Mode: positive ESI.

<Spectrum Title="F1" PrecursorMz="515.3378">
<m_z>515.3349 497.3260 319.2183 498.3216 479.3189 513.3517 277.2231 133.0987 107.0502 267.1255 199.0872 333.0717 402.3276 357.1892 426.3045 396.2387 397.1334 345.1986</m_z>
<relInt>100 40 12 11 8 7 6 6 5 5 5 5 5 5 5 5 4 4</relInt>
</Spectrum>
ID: Ion formula probably C29H48NaO6+. A better scan would help confirm this. RT 560 s.

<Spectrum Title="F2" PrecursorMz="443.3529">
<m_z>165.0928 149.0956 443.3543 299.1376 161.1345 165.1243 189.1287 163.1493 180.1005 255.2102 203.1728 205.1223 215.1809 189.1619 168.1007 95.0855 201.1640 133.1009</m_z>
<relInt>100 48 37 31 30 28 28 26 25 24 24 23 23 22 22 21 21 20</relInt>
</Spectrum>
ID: Ion formula probably C29H47O3+. Some main peaks are unassigned, so the spectrum may be mixed. RT 561 s.

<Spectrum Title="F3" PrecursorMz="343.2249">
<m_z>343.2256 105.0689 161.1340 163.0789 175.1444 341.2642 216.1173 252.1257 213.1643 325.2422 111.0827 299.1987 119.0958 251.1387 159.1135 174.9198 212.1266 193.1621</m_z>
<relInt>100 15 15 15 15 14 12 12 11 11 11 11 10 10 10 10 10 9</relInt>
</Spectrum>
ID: The ion is C20H32NaO3+. Another ion of the same compound would help confirm this. RT 561 s.

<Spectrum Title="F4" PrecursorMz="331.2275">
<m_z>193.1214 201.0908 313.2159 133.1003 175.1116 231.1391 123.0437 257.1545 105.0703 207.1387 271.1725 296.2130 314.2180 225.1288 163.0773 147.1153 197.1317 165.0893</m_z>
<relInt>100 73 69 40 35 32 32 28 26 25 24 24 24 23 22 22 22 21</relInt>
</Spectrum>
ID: The ion is C21H31O3+. RT 562 s.

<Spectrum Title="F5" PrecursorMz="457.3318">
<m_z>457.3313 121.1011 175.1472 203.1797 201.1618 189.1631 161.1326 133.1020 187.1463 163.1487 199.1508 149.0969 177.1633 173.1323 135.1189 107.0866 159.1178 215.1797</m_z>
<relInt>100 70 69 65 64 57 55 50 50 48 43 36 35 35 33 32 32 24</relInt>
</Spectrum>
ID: C29H45O4+; most likely C29H44O4 as [M+H]+. No structure assigned. A better scan would help confirm this. Estimated probability 0.74. RT 563 s.
Possible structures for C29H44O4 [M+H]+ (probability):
  0.37 CC1C(O)CCC2(C)C1CCC1(C)C2C(=O)C=C2C3CC(C)(C(=O)O)CCC3(C)CCC21C
  0.12 CC12CCC(C(=O)O)CC1C1=CC(=O)C3C4(C)CCC(O)C(C)(C)C4CCC3(C)C1(C)CC2
  0.07 CC1(C(=O)O)CCC2(C)CCC3(C)C(=CC(=O)C4C3CCC3C(C)(C)C(O)CCC43C)C2C1
  0.05 CC1(C(=O)O)CCC2(C)CCC3C(=CC(=O)C4C3(C)CCC3C(C)(C)C(O)CCC34C)C2C1
  0.39 none of these
Annotated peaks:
  107.0866 C8H11+
  121.1011 C9H13+
  133.1020 C10H13+
  149.0969 C10H13O+
  159.1178 C12H15+
  161.1326 C12H17+
  163.1487 C12H19+
  173.1323 C13H17+
  177.1633 C13H21+
  189.1631 C14H21+
  203.1797 C15H23+
  215.1797 C16H23+
  457.3313 C29H45O4+ (precursor)

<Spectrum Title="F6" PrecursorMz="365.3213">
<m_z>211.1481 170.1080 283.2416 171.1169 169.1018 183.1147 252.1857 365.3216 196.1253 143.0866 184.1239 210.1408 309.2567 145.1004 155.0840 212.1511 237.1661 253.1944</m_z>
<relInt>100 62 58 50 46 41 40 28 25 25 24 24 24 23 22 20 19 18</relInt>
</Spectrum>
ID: Ion formula probably C27H41+. Estimated probability 0.75. RT 565 s.
Possible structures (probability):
  0.09 Cc1cc2c(c3c1C(C(C)CCCC(C)C)CC3)CCC1CC(O)CCC21C as [M+H-H2O]+
  0.05 Cc1c2c(cc3c1CCC1(C)C3CCC1C(C)CCCC(C)C)C=CCC2 as [M+H]+
  0.86 none of these
Annotated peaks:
  143.0866 C11H11+
  169.1018 C13H13+ (C14H28 lost)
  171.1169 C13H15+ (C14H26 lost)
  184.1239 C14H16+•
  196.1253 C15H16+•
  210.1408 C16H18+•
  211.1481 C16H19+ (C11H22 lost)
  253.1944 C19H25+ (C8H16 lost)
  283.2416 C21H31+ (C6H10 lost)
  309.2567 C23H33+ (C4H8 lost)
  365.3216 C27H41+ (precursor)

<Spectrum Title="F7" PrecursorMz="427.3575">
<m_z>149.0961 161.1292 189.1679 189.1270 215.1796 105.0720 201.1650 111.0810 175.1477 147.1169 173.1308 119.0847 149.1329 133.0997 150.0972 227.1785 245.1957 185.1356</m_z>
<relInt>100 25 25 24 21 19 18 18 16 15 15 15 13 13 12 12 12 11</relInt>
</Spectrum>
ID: Ion formula probably C29H47O2+. Estimated probability 0.80. RT 567 s.
Annotated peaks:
  111.0810 C7H11O+
  147.1169 C11H15+
  149.0961 C10H13O+
  149.1329 C11H17+
  175.1477 C13H19+
  189.1270 C13H17O+
  201.1650 C15H21+
  215.1796 C16H23+
  227.1785 C17H23+

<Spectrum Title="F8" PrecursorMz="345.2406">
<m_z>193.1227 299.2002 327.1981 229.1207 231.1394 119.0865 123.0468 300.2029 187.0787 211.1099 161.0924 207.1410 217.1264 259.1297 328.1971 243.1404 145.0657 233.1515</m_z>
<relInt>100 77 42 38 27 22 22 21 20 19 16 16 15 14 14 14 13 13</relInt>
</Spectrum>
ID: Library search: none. No confident formula. Low-mass fragments fit 119.0865 C9H11+. RT 571 s.

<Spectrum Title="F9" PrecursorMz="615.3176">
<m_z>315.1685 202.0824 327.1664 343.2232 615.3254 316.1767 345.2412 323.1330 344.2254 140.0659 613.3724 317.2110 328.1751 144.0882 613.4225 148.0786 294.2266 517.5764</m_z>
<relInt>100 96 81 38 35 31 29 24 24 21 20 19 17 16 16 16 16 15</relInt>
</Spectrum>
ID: C33H44N4NaO6+; most likely C33H44N4O6 as [M+Na]+. No structure assigned. Class: Tetrapyrroles and derivatives. Another ion of the same compound would help confirm this. Estimated probability 0.89. RT 577 s.
Annotated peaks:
  202.0824 C7H12N3O4+
  316.1767 C15H26NO6+
  323.1330 C12H20N4NaO5+

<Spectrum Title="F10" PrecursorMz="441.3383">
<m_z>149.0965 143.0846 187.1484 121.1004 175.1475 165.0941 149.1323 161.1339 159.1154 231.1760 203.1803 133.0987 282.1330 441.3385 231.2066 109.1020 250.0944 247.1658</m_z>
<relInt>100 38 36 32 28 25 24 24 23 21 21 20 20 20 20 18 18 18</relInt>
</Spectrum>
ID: The ion is C29H45O3+. RT 578 s.

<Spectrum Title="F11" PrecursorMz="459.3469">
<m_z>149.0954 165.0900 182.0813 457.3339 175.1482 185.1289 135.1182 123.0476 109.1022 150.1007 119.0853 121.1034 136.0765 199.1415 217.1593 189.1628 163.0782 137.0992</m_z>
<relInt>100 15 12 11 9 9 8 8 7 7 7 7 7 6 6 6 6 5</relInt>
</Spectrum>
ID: Ion formula probably C29H47O4+. A better scan would help confirm this. Estimated probability 0.76. RT 584 s.
Annotated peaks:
  109.1022 C8H13+
  119.0853 C9H11+
  135.1182 C10H15+
  149.0954 C10H13O+
  175.1482 C13H19+
  217.1593 C15H21O+

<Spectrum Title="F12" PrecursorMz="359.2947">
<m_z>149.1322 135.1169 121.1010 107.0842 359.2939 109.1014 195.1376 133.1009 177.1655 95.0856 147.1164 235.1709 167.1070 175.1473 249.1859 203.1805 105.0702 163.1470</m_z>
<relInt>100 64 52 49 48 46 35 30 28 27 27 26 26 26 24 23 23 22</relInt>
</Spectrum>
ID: Tentatively Lithocholic acid, CC(CCC(=O)O)C1CCC2C3CCC4CC(O)CCC4(C)C3CCC12C or a related isomer (C24H40O3, [M+H-H2O]+). Class: Steroids and steroid derivatives. Estimated probability 0.53. RT 585 s.
Possible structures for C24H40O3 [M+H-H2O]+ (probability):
  0.41 Lithocholic acid, CC(CCC(=O)O)C1CCC2C3CCC4CC(O)CCC4(C)C3CCC12C
  0.04 CC(CCC(=O)O)C1CCC2C3CCC4CCCC(O)C4(C)C3CCC12C
  0.03 CC(CCC1CCC2C3CCC4CC(O)CCC4(C)C3CCC12C)C(=O)O
  0.52 none of these
Annotated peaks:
  95.0856 C7H11+
  105.0702 C8H9+
  109.1014 C8H13+
  121.1010 C9H13+
  133.1009 C10H13+
  135.1169 C10H15+
  147.1164 C11H15+
  149.1322 C11H17+
  167.1070 C10H15O2+ (C14H24 lost)
  195.1376 C12H19O2+ (C12H20 lost)
  203.1805 C15H23+ (C9H16O2 lost)
  235.1709 C15H23O2+ (C9H16 lost)
  249.1859 C16H25O2+ (C8H14 lost)
  359.2939 C24H39O2+ (precursor)

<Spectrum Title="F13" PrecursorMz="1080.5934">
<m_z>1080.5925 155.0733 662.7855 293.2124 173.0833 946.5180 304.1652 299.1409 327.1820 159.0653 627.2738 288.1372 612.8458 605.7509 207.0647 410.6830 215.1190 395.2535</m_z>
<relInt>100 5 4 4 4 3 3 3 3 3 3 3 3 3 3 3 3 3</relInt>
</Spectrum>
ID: Ion formula probably C56H83N9NaO9S+. Another ion of the same compound would help confirm this. Estimated probability 0.73. RT 590 s.

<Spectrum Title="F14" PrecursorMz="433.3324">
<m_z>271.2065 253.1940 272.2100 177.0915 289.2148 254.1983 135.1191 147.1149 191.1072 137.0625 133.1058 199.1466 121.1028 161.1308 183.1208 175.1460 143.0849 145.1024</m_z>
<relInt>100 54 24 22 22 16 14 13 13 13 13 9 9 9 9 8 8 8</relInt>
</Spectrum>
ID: The ion is C27H45O4+. A better scan would help confirm this. RT 592 s.

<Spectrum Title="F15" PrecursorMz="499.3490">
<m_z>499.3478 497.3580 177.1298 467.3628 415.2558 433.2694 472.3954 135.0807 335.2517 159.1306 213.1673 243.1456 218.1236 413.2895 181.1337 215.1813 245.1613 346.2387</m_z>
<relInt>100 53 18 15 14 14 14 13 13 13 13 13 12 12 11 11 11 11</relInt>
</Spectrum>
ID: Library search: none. No confident formula. RT 592 s.

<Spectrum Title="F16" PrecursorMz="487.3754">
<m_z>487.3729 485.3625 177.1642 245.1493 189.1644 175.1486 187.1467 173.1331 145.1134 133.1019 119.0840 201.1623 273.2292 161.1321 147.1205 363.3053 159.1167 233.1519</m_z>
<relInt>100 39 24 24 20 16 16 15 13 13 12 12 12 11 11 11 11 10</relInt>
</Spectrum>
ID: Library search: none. No confident formula. Low-mass fragments fit 173.1331 C13H17+, 159.1167 C12H15+, 133.1019 C10H13+. RT 594 s.

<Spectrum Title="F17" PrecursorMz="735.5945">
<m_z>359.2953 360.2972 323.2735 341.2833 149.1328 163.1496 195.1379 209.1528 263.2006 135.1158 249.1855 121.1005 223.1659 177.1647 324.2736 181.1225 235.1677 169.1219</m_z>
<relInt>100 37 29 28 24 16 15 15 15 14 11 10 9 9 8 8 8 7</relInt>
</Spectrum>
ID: Tentatively CC(CCC(=O)OC1CCC2(C)C(CCC3C2CCC2(C)C(C(C)CCC(=O)O)CCC32)C1)C1CCC2C3CCC4CC(O)CCC4(C)C3CCC12C or a related isomer (C48H78O5, [M+H]+). Estimated probability 0.51. RT 598 s.
Possible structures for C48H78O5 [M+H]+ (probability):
  0.25 CC(CCC(=O)OC1CCC2(C)C(CCC3C2CCC2(C)C(C(C)CCC(=O)O)CCC32)C1)C1CCC2C3CCC4CC(O)CCC4(C)C3CCC12C
  0.04 CC(CCC(=O)OC(=O)CCC(C)C1CCC2C3CCC4CC(O)CCC4(C)C3CCC12C)C1CCC2C3CCC4CC(O)CCC4(C)C3CCC12C
  0.71 none of these
Annotated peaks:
  121.1005 C9H13+
  149.1328 C11H17+
  163.1496 C12H19+
  169.1219 C10H17O2+
  177.1647 C13H21+
  181.1225 C11H17O2+
  195.1379 C12H19O2+
  209.1528 C13H21O2+
  249.1855 C16H25O2+
  263.2006 C17H27O2+
  323.2735 C24H35+
  341.2833 C24H37O+
  359.2953 C24H39O2+

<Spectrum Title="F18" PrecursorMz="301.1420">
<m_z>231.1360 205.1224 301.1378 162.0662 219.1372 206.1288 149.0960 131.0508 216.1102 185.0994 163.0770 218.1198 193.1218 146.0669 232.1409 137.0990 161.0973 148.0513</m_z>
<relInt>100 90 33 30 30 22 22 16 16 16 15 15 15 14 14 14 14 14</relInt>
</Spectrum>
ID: Ion formula probably C16H22NaO4+. A better scan would help confirm this. Estimated probability 0.78. RT 599 s.
Annotated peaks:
  148.0513 C9H8O2+•
  149.0960 C10H13O+ (C6H9NaO3 lost)
  161.0973 C11H13O+ (C5H9NaO3 lost)
  193.1218 C12H17O2+ (C4H5NaO2 lost)
  205.1224 C13H17O2+ (C3H5NaO2 lost)
  231.1360 C13H20NaO2+ (C3H2O2 lost)

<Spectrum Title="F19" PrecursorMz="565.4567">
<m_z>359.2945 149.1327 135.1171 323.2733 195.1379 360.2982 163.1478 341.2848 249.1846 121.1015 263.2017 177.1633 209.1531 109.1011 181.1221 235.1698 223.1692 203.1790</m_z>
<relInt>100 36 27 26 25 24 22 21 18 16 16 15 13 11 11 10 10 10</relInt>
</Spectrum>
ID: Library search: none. No confident formula. Low-mass fragments fit 149.1327 C11H17+, 135.1171 C10H15+, 121.1015 C9H13+, 109.1011 C8H13+. RT 599 s.

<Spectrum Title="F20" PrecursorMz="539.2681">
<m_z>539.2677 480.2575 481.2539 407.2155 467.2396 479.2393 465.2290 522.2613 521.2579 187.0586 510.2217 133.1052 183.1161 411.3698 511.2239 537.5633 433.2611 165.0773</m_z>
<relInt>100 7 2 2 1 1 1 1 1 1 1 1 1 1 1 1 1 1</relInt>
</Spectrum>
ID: Ion formula probably C32H35N4O4+. RT 601 s.

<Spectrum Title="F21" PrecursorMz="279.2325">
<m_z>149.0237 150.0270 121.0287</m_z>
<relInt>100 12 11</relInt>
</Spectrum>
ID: Ion formula probably C18H31O2+. Possibly formed in the source. Some main peaks are unassigned, so the spectrum may be mixed. RT 602 s.

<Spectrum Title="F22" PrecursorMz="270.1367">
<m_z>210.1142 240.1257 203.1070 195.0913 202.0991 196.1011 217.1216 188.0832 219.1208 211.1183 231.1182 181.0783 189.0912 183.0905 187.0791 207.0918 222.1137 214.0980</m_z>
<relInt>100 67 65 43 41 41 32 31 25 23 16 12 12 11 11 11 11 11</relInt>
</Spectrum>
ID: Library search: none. No confident formula. Mass differences fit CH2O to 240.1257, C2H4O2 to 210.1142. RT 604 s.

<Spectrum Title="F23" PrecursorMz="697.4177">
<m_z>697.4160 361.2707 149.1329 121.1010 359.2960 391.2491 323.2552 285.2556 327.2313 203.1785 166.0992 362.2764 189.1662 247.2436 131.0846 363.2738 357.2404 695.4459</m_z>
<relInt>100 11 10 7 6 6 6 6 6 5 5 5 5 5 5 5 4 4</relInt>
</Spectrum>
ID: C35H62NaO12+; most likely C35H62O12 as [M+Na]+. No structure assigned. Another ion of the same compound would help confirm this. Estimated probability 0.81. RT 609 s.
Annotated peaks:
  121.1010 C9H13+
  149.1329 C11H17+
  166.0992 C10H14O2+•
  247.2436 C18H31+
  323.2552 C18H36NaO3+
  357.2404 C21H34NaO3+
  359.2960 C24H39O2+
  361.2707 C21H38NaO3+
  363.2738 C19H39O6+
  697.4160 C35H62NaO12+ (precursor)

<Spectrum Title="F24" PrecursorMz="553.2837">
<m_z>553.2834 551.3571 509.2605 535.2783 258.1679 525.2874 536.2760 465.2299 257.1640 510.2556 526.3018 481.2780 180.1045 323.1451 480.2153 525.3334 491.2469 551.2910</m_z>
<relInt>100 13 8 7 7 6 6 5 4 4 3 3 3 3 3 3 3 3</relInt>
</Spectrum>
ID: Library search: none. No confident formula. Mass differences fit CO to 525.2874. RT 610 s.

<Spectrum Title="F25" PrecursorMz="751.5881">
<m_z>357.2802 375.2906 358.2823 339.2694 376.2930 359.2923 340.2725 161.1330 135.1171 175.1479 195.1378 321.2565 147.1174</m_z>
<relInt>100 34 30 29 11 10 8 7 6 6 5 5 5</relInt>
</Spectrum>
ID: Tentatively CC(CCC(=O)O)C1CCC2C3CCC4CC(OC(=O)CCC(C)C5CCC6C7CCC8CC(O)CCC8(C)C7CC(O)C56C)CCC4(C)C3CCC12C or a related isomer (C48H78O6, [M+H]+). Class: Steroids and steroid derivatives. Estimated probability 0.51. RT 611 s.
Possible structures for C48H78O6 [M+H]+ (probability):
  0.12 CC(CCC(=O)O)C1CCC2C3CCC4CC(OC(=O)CCC(C)C5CCC6C7CC(O)C8CC(O)CCC8(C)C7CCC56C)CCC4(C)C3CCC12C
  0.09 CC(CCC(=O)OC1CCC2(C)C(CCC3C2CC(O)C2(C)C(C(C)CCC(=O)O)CCC32)C1)C1CCC2C3CCC4CC(O)CCC4(C)C3CCC12C
  0.08 CC(CCC(=O)O)C1CCC2C3CCC4CC(OC(=O)CCC(C)C5CCC6C7CCC8CC(O)CCC8(C)C7CC(O)C56C)CCC4(C)C3CCC12C
  0.06 CC(CCC(=O)OC1CCC2(C)C(C1)CC(O)C1C2CCC2(C)C(C(C)CCC(=O)O)CCC12)C1CCC2C3CCC4CC(O)CCC4(C)C3CCC12C (in silico)
  0.05 CC(CCC(=O)O)C1CCC2C3CCC4CC(OC(=O)CCC(C)C5CCC6C7C(O)CC8CC(O)CCC8(C)C7CCC56C)CCC4(C)C3CCC12C
  0.60 none of these
Annotated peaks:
  135.1171 C10H15+
  147.1174 C11H15+
  161.1330 C12H17+
  175.1479 C13H19+
  195.1378 C12H19O2+
  321.2565 C24H33+
  339.2694 C24H35O+
  357.2802 C24H37O2+
  375.2906 C24H39O3+

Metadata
The study covers: Homo sapiens, Rattus norvegicus
Instrument: maXis
Preparation in this study: Stool extracts, C18 reversed-phase UHPLC, Bruker maXis Impact QTOF, positive polarity LC-MS/MS.
Method: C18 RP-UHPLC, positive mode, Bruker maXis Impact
Material: stool
Title: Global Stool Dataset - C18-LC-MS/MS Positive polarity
